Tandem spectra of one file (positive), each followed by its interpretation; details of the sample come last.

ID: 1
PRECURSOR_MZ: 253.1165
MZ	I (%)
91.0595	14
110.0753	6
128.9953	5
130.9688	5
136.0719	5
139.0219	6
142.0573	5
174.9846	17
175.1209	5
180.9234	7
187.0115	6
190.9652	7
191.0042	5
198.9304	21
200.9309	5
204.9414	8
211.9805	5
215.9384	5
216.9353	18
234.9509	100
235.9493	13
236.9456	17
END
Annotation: Ion formula probably C12H17N2O4+. A better scan would help confirm this. Some main peaks are unassigned, so the spectrum may be mixed. RT = 1.7 min

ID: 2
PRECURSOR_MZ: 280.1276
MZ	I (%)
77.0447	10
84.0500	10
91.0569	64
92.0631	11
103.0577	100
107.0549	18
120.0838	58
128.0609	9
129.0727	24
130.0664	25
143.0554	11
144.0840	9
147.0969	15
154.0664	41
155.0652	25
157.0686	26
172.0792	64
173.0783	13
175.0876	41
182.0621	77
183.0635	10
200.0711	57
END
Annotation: The ion is C13H18N3O4+. A better scan would help confirm this. Some main peaks are unassigned, so the spectrum may be mixed. RT = 2.0 min

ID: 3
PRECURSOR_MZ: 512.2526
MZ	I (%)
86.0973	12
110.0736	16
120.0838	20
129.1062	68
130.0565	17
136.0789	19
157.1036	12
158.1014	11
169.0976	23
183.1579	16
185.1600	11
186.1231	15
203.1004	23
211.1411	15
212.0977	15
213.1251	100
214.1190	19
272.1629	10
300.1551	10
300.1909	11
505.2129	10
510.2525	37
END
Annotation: Low-mass fragments fit 169.0976 C8H13N2O2+, 86.0973 C5H12N+. RT = 3.1 min

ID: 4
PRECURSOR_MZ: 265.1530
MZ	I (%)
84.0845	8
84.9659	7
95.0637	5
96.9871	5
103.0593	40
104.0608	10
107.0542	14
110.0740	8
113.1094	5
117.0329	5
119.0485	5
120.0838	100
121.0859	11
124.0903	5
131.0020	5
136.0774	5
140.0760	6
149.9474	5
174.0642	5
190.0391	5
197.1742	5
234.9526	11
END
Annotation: The ion is C14H21N2O3+. Some main peaks are unassigned, so the spectrum may be mixed. RT = 3.0 min

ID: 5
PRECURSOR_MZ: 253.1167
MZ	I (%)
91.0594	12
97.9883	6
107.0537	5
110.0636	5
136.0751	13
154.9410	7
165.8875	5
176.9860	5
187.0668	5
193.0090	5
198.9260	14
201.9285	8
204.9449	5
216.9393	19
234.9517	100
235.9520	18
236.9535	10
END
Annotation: Ion formula probably C12H17N2O4+. Some main peaks are unassigned, so the spectrum may be mixed. RT = 1.6 min

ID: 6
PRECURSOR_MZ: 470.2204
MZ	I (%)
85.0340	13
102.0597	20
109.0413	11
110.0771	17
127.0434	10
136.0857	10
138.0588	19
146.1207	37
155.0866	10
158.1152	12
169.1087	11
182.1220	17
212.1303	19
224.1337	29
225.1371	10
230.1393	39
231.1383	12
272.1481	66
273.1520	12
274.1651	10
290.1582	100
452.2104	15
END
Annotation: The ion is C19H36NO12+. A better scan would help confirm this. RT = 2.5 min

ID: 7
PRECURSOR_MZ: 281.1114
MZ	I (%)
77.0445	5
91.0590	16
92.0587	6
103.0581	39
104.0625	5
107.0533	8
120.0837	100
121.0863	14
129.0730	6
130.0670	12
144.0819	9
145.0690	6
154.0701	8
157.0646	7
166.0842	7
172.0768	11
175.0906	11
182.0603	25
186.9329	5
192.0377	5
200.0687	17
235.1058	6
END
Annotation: C13H17N2O5+; most likely C13H16N2O5 as [M+H]+. No structure assigned. Some main peaks are unassigned, so the spectrum may be mixed. RT = 2.3 min

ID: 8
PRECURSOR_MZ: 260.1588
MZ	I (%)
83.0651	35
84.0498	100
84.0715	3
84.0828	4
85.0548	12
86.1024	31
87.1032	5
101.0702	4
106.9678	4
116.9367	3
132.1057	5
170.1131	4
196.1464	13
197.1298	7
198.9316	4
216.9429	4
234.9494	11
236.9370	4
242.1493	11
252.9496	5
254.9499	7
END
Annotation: C11H22N3O4+; most likely C11H21N3O4 as [M+H]+. No structure assigned. Some main peaks are unassigned, so the spectrum may be mixed. RT = 1.1 min

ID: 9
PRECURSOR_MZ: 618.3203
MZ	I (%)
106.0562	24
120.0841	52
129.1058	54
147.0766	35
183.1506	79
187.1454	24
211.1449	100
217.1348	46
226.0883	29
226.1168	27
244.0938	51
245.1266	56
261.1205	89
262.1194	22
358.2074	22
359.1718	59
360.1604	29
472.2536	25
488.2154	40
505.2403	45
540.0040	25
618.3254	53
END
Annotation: C29H44N7O8+; most likely C29H43N7O8 as [M+H]+. No structure assigned. Class: Polypeptides. A better scan would help confirm this. RT = 3.4 min.
Assigned peaks: 147.0766: C5H11N2O3+; 187.1454: C9H19N2O2+; 211.1449: C11H19N2O2+; 217.1348: C13H17N2O+; 261.1205: C9H17N4O5+; 262.1194: C13H16N3O3+; 358.2074: C15H28N5O5+; 488.2154: C23H30N5O7+; 505.2403: C23H33N6O7+; 618.3254: C29H44N7O8+ precursor

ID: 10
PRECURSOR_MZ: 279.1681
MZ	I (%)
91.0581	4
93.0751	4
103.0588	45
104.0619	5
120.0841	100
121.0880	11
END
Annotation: The ion is C15H23N2O3+. A better scan would help confirm this. Some main peaks are unassigned, so the spectrum may be mixed. RT = 3.4 min

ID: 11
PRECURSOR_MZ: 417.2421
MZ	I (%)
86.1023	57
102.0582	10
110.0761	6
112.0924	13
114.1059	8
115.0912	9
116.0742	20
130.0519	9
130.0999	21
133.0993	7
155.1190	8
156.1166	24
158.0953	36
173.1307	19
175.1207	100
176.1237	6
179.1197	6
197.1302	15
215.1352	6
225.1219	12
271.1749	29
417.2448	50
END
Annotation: The ion is C17H33N6O6+. A better scan would help confirm this. RT = 2.4 min

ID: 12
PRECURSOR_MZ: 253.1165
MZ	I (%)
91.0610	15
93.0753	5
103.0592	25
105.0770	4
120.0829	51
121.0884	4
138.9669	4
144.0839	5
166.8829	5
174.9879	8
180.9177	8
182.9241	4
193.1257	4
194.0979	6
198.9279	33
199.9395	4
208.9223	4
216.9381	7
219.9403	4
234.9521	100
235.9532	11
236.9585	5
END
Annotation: Ion formula probably C12H17N2O4+. A better scan would help confirm this. Some main peaks are unassigned, so the spectrum may be mixed. RT = 1.8 min

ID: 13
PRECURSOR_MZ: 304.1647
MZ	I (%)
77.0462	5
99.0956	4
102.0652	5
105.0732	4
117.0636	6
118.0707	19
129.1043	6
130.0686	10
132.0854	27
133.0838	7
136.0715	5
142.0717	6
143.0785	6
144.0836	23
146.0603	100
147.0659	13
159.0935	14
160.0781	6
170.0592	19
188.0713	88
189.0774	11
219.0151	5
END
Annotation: [M+H]+ of C16H21N3O3; a weak lead is Val-trp, CC(C)C(N)C(=O)NC(Cc1c[nH]c2ccccc12)C(=O)O or something close to it. A better scan would help confirm this. RT = 3.2 min.
Ranked candidates for C16H21N3O3 [M+H]+: Val-trp, CC(C)C(N)C(=O)NC(Cc1c[nH]c2ccccc12)C(=O)O, p=0.20; 2-(2-aminopentanoylamino)-3-(1H-indol-3-yl)propanoic acid, CCCC(N)C(=O)NC(Cc1c[nH]c2ccccc12)C(=O)O, p=0.14; tryptophylvaline, CC(C)C(NC(=O)C(N)Cc1c[nH]c2ccccc12)C(=O)O, p=0.03; other, p=0.63
Assigned peaks: 136.0715: C3H10N3O3+; 146.0603: C9H8NO+; 188.0713: C11H10NO2+

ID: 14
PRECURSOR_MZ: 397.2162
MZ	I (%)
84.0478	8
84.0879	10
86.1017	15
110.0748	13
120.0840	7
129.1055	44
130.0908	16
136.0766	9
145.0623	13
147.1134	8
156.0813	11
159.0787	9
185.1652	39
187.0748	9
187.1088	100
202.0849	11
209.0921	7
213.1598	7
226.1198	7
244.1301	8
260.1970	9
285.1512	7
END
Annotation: Low-mass fragments fit 156.0813 C11H10N+, 147.1134 C6H15N2O2+, 136.0766 C8H10NO+. RT = 2.7 min

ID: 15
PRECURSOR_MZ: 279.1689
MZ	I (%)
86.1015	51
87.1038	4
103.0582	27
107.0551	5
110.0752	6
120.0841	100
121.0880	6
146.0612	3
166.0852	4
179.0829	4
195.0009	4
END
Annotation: The ion is C15H23N2O3+. Some main peaks are unassigned, so the spectrum may be mixed. RT = 3.3 min

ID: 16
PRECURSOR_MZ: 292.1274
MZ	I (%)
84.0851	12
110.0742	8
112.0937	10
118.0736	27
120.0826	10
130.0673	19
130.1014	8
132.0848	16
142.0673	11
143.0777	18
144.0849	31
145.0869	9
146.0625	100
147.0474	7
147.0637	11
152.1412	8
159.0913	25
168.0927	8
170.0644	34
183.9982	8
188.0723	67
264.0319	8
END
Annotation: C14H18N3O4+; most likely C14H17N3O4 as [M+H]+. No structure assigned. Some main peaks are unassigned, so the spectrum may be mixed. RT = 2.8 min

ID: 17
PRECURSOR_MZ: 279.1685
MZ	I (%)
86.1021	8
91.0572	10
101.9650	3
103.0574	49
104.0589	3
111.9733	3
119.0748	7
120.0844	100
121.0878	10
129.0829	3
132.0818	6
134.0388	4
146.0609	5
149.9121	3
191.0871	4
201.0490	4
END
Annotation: The ion is C15H23N2O3+. A better scan would help confirm this. Some main peaks are unassigned, so the spectrum may be mixed. RT = 3.2 min

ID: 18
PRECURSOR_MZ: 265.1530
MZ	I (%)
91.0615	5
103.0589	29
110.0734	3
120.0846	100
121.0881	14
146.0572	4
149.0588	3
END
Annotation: The ion is C14H21N2O3+. A better scan would help confirm this. Some main peaks are unassigned, so the spectrum may be mixed. RT = 2.9 min

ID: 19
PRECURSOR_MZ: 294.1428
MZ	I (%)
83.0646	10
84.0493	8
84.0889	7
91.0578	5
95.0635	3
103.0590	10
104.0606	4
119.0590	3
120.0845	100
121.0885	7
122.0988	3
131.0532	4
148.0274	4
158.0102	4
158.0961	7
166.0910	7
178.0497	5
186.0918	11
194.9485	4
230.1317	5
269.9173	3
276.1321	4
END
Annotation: The ion is C14H20N3O4+. A better scan would help confirm this. Some main peaks are unassigned, so the spectrum may be mixed. RT = 2.2 min

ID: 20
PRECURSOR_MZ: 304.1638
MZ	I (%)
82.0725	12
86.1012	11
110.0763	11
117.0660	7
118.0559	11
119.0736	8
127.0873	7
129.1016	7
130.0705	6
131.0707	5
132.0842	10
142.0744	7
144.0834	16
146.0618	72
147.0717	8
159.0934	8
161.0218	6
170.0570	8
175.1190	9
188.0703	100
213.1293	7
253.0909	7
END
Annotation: [M+H]+ of C16H21N3O3; a weak lead is Val-trp, CC(C)C(N)C(=O)NC(Cc1c[nH]c2ccccc12)C(=O)O or something close to it. Some main peaks are unassigned, so the spectrum may be mixed. RT = 3.2 min

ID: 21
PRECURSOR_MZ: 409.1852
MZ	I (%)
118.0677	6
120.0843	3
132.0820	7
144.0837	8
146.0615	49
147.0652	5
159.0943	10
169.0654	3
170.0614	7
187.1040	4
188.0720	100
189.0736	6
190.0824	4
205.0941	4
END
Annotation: The ion is C22H25N4O4+. A better scan would help confirm this. RT = 2.3 min

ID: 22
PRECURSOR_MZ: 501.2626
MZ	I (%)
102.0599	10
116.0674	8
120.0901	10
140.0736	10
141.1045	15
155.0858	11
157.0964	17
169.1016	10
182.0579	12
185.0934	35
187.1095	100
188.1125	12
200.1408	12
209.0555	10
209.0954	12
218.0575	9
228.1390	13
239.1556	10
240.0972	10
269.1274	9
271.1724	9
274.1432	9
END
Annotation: Low-mass fragments fit 169.1016 C13H13+, 155.0858 C12H11+. RT = 2.6 min

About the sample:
Organism: Mus musculus
Acquired on: maXis 4G
Treatment: PLT bile acid gavage
Material: stomach
Extract: methanol-water (7:3)
Title: Bile acids gavage experiment
MassIVE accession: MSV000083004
